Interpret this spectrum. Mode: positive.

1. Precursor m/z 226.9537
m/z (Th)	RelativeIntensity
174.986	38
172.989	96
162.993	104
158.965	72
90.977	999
Reads as inorganic or metal-containing ion. This scan alone may not settle the call. Eluted at 1569 s.

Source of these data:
Species: Pseudo-nitzschia multistriata
Instrument: Bruker Daltonics maXis series
Study design: The marine diatom Pseudo-nitzschia multistriata was studied during sexual reproduction. Vegetative monocultures of two opposite mating types were compared with mixed cultures (cross) at three harvest times. Cell extracts were profiled by untargeted LC-MS/MS.
Material: cell pellet endo-metabolites
Medium: artificial sea water
Project: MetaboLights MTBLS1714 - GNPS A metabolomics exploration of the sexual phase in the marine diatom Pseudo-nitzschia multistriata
Keywords: GNPS Metabolomics MetaboLights
Accession: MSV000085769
